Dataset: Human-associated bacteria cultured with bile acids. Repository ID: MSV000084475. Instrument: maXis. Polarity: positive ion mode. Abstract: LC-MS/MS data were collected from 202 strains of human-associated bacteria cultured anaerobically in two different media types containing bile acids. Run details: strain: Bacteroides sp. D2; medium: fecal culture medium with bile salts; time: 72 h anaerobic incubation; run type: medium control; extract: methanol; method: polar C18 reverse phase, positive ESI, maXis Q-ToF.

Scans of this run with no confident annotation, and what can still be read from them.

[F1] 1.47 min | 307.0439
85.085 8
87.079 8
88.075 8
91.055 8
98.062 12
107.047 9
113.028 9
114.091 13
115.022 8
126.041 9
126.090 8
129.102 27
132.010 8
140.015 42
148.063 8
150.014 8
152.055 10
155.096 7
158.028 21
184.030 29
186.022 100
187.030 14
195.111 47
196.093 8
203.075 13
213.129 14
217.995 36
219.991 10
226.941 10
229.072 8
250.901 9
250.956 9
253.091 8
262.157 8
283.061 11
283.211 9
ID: Ion formula probably C10H15N2O5S2+. This scan alone may not settle the call. Estimated probability 0.64.
Assigned peaks: 217.995 = C7H8NO3S2+ loss of C3H7NO2 | 187.030 = C7H9NO3S+• | 186.022 = C7H8NO3S+ loss of C3H7NO2S | 184.030 = C7H8N2O2S+• | 152.055 = C4H10NO5+ loss of C6H5NS2 | 129.102 = C6H13N2O+ loss of C4H2O4S2 | 126.090 = C7H12NO+ loss of C3H3NO4S2 | 126.041 = C2H8NO5+ loss of C8H7NS2 | 115.022 = C5H7OS+ loss of C5H8N2O4S | 114.091 = C6H12NO+ loss of C4H3NO4S2 | 91.055 = C7H7+ | 88.075 = C4H10NO+

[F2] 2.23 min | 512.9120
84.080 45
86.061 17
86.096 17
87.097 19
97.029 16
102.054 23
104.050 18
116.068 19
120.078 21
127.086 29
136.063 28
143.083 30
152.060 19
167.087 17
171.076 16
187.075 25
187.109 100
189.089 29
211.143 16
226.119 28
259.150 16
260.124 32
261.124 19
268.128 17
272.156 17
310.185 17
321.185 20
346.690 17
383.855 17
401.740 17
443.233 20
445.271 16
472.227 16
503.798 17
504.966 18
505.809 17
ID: Low-mass fragments fit 171.076 C7H11N2O3+, 104.050 C7H6N+, 97.029 C5H5O2+, 86.096 C5H12N+, 86.061 C4H8NO+, 84.080 C5H10N+. Possible markers: 86.096 (leucine or isoleucine immonium), 84.080 (lysine or pipecolate immonium).

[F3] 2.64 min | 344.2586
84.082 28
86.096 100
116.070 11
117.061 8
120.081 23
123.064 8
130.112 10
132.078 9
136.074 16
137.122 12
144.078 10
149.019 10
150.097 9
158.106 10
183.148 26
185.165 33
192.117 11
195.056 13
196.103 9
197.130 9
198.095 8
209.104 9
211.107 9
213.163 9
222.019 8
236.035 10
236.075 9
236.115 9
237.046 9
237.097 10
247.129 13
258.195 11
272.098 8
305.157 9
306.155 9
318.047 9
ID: Ion formula probably C22H34NO2+. Some main peaks are unassigned, so the spectrum may be mixed.
